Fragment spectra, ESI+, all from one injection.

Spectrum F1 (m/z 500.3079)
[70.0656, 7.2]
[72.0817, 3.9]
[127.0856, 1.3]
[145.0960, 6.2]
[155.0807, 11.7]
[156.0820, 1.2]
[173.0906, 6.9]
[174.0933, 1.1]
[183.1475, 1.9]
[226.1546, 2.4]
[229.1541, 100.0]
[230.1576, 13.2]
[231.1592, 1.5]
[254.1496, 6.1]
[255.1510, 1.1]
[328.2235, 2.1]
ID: By mass alone: 145.0960 C6H13N2O2+, 70.0656 C4H8N+. No formula scored well. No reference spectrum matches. Observed at 217 s.

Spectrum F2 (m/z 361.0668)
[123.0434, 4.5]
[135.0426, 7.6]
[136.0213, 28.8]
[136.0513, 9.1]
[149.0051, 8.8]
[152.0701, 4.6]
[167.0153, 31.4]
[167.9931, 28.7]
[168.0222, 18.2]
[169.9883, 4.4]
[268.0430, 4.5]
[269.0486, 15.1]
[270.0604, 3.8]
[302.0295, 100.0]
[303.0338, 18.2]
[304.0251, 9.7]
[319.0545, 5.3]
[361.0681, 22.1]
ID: Best ion formula, uncertain: C17H17N2O3S2+. Another ion of the same compound would help confirm this. Confidence 0.70. Observed at 289 s.
Assigned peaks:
123.0434 C7H7O2+
135.0426 C8H7O2+
136.0213 C7H6NS+
149.0051 C8H5OS+
152.0701 C8H10NO2+
167.0153 C8H7O2S+
167.9931 C7H6NS2+
268.0430 C15H10NO2S+ (loss of C2H7NOS)
269.0486 C15H11NO2S+•
302.0295 C15H12NO2S2+ (loss of C2H5NO)
319.0545 C15H15N2O2S2+ (loss of C2H2O)
361.0681 C17H17N2O3S2+ precursor

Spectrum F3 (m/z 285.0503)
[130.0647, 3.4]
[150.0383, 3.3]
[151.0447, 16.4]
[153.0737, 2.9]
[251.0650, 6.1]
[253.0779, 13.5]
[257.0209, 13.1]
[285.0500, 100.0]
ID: Candidate ion formulas, none certain: C15H13N2S2+ 0.18. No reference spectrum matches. Observed at 230 s.

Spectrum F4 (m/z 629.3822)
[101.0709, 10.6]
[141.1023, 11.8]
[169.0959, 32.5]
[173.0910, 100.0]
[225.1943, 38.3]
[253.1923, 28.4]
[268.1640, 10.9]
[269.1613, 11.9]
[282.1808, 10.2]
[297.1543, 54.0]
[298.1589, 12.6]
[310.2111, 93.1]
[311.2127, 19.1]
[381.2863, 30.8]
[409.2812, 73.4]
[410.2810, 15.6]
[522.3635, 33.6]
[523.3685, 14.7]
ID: By mass alone: 101.0709 C4H9N2O+. No formula scored well. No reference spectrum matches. Observed at 286 s.

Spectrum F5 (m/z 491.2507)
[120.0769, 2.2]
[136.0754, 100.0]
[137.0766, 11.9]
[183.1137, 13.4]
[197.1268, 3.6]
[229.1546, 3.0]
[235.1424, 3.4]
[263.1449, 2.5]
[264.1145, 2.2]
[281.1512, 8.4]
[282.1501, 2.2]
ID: Best ion formula, uncertain: C24H35N4O7+. A better scan would help confirm this. Confidence 0.67. Observed at 231 s.
Assigned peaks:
136.0754 C8H10NO+
183.1137 C9H15N2O2+

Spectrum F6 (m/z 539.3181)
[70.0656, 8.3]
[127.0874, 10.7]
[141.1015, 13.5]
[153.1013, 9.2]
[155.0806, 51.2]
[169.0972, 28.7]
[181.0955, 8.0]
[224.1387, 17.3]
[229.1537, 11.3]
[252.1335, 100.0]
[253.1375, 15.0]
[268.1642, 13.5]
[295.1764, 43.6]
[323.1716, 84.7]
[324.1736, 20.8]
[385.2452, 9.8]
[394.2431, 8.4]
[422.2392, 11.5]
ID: By mass alone: 127.0874 C6H11N2O+, 70.0656 C4H8N+. No formula scored well. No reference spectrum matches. Observed at 199 s.

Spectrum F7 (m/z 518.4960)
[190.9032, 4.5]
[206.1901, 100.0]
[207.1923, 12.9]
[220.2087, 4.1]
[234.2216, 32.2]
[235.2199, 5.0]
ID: Likely formula C34H65NO3 ([M+H-H2O]+, ion C34H64NO2+). Confidence 0.84. Observed at 665 s.
Assigned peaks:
206.1901 C14H24N+
234.2216 C16H28N+

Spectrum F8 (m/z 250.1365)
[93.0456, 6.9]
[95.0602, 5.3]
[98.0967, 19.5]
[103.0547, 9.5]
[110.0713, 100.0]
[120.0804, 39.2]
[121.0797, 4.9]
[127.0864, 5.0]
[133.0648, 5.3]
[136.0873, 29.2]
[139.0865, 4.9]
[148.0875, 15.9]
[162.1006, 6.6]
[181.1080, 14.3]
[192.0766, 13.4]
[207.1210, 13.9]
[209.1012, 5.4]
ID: Candidate ion formulas, none certain: C13H20N3S+ 0.73. If right, neutral C13H19N3S, [M+H]+. Assuming C13H20N3S+: fragment formulas: 148.0875 C8H10N3+, 136.0873 C7H10N3+, 121.0797 C4H13N2S+, 120.0804 C8H10N+, 110.0713 C5H8N3+, 103.0547 C8H7+, 98.0967 C6H12N+, 95.0602 C5H7N2+, 93.0456 C5H5N2+. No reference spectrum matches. Observed at 209 s.

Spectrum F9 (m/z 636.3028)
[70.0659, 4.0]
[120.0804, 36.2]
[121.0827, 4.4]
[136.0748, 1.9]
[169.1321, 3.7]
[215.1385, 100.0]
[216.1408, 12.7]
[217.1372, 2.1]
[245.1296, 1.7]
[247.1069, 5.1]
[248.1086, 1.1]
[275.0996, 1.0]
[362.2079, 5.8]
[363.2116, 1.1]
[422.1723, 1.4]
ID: Best ion formula, uncertain: C33H42N5O8+. Confidence 0.79. Observed at 270 s.
Assigned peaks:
120.0804 C8H10N+
215.1385 C10H19N2O3+
247.1069 C13H15N2O3+

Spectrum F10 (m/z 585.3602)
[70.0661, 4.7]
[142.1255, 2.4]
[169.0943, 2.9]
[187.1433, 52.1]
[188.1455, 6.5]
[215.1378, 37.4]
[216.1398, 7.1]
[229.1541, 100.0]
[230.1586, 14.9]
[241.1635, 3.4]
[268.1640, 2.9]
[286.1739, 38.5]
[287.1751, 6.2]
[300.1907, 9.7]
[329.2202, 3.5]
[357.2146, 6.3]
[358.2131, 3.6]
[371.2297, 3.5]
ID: Likely formula C27H48N6O8 ([M+H]+, ion C27H49N6O8+). Confidence 0.89. Observed at 229 s.
Assigned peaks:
70.0661 C4H8N+
187.1433 C9H19N2O2+
215.1378 C10H19N2O3+
229.1541 C11H21N2O3+
300.1907 C14H26N3O4+
357.2146 C16H29N4O5+

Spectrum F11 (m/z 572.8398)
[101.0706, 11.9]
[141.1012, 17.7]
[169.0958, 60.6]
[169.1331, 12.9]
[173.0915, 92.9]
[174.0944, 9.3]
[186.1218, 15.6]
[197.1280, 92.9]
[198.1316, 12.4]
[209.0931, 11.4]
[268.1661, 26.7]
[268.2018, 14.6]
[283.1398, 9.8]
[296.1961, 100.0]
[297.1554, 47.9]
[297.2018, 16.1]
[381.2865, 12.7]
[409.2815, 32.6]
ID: By mass alone: 101.0706 C4H9N2O+. No formula scored well. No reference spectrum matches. Observed at 257 s.

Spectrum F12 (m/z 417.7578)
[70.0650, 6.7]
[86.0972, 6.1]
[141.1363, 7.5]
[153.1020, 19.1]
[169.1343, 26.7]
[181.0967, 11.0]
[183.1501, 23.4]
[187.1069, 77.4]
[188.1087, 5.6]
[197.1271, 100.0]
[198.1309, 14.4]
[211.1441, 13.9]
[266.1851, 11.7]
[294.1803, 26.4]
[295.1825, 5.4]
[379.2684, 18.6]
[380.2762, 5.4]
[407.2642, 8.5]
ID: By mass alone: 169.1343 C9H17N2O+, 86.0972 C5H12N+, 70.0650 C4H8N+. No formula scored well. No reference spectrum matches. Observed at 267 s.

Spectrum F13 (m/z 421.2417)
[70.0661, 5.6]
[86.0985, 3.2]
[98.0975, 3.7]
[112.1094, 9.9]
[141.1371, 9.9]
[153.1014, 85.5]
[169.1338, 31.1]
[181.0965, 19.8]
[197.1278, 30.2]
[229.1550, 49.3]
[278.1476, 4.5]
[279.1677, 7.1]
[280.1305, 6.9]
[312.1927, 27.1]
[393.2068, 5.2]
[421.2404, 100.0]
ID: By mass alone: 169.1338 C9H17N2O+, 141.1371 C8H17N2+, 70.0661 C4H8N+. No formula scored well. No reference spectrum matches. Observed at 234 s.

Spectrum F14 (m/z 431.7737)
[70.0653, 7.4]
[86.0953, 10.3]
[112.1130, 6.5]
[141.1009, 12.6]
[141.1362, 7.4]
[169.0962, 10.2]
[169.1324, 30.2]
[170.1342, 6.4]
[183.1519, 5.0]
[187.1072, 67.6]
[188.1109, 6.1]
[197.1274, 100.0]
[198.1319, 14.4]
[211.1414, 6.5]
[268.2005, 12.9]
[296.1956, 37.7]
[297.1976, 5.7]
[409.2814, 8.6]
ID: By mass alone: 112.1130 C7H14N+, 86.0953 C5H12N+, 70.0653 C4H8N+. No formula scored well. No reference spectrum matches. Observed at 267 s.

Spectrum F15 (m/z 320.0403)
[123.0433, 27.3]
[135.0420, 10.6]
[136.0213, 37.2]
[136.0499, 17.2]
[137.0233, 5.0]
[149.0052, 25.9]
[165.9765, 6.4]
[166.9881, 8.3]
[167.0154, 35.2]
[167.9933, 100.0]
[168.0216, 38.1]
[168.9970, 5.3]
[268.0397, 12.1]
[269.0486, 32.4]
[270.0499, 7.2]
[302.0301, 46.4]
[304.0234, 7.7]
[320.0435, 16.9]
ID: Best ion formula, uncertain: C15H14NO3S2+. Confidence 0.73. Observed at 290 s.
Assigned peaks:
123.0433 C7H7O2+
136.0213 C7H6NS+
149.0052 C8H5OS+
165.9765 C7H4NS2+
167.0154 C8H7O2S+
167.9933 C7H6NS2+
269.0486 C15H11NO2S+•
302.0301 C15H12NO2S2+ (loss of H2O)
320.0435 C15H14NO3S2+ precursor

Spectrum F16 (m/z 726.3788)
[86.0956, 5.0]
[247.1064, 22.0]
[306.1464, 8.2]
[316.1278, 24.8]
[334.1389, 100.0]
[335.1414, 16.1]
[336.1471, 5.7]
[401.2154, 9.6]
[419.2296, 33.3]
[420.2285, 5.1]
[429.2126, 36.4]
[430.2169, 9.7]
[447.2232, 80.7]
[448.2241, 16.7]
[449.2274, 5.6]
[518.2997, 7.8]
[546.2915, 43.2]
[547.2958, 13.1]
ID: Best ion formula, uncertain: C36H52N7O9+. Confidence 0.52. Observed at 237 s.
Assigned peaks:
86.0956 C5H12N+
247.1064 C13H15N2O3+
420.2285 C25H30N3O3+
447.2232 C22H31N4O6+

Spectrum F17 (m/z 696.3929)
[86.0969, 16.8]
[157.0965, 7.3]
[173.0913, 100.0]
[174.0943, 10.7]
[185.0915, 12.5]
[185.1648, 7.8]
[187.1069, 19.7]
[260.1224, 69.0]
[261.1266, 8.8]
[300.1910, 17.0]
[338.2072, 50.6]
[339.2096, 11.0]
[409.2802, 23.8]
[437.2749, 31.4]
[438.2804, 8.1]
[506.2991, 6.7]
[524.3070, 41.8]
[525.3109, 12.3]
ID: By mass alone: 86.0969 C5H12N+. Often a marker: 86.0969 (leucine or isoleucine immonium); isomers are possible. No formula scored well. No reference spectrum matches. Observed at 247 s.

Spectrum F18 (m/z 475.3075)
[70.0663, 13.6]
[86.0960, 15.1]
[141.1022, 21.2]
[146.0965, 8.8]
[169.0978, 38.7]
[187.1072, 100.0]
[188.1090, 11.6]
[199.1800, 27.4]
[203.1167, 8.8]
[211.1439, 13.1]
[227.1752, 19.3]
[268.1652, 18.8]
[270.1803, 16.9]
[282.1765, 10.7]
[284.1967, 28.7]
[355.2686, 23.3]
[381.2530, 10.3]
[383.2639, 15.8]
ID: By mass alone: 146.0965 C10H12N+, 86.0960 C5H12N+. Often a marker: 86.0960 (leucine or isoleucine immonium); isomers are possible. No formula scored well. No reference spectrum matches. Observed at 276 s.

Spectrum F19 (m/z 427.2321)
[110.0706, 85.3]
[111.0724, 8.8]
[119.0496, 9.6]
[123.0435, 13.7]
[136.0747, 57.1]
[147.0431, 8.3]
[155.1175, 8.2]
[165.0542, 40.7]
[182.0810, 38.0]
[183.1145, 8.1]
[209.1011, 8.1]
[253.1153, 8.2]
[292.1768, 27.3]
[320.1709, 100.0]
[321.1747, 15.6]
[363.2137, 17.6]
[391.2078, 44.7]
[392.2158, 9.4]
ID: Neutral losses: CH2O2 + H2O to 363.2137. No formula scored well. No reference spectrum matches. Observed at 222 s.

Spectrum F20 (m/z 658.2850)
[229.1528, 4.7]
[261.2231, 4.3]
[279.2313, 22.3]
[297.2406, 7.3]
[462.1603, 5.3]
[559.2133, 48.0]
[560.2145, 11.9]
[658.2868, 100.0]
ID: Best ion formula, uncertain: C33H41N5NaO8+. Another ion of the same compound would help confirm this. Confidence 0.77. Observed at 270 s.
Assigned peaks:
279.2313 C18H31O2+
658.2868 C33H41N5NaO8+ precursor

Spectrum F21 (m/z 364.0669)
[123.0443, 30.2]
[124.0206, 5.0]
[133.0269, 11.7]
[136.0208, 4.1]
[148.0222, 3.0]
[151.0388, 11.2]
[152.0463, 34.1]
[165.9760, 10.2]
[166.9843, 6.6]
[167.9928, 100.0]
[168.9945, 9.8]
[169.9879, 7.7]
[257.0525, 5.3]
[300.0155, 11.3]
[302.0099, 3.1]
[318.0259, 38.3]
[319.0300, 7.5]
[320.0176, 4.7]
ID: Neutral losses: C2H6O to 318.0259. By mass alone: 123.0443 C7H7O2+. Candidate ion formulas, none certain: C17H18NO4S2+ 0.25; C13H18NO9S+ 0.22. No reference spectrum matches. Observed at 303 s.

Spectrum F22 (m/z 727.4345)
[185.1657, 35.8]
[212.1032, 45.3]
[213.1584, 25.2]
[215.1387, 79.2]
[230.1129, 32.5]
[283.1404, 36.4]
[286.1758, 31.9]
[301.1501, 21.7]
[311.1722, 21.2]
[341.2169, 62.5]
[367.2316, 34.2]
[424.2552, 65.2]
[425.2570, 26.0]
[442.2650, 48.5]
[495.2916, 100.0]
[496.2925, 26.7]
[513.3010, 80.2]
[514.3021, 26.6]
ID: No formula scored well. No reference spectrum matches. Observed at 206 s.

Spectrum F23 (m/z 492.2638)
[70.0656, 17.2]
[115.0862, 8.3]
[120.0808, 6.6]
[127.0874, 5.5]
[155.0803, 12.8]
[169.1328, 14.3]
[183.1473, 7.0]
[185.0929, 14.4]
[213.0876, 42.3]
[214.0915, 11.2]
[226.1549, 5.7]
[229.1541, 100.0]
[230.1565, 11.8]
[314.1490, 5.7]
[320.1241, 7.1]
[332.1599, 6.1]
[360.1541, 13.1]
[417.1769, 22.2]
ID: By mass alone: 127.0874 C6H11N2O+, 120.0808 C8H10N+, 115.0862 C5H11N2O+, 70.0656 C4H8N+. Often a marker: 70.0656 (proline immonium); isomers are possible. No formula scored well. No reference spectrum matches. Observed at 265 s.

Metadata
Source given for the study: food metagenome
Instrument: maXis
Extract: ethanol
Method: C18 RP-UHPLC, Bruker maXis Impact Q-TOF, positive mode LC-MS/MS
Material: food and beverage
Project: Global Foodomics dataset 3500
Keywords: food
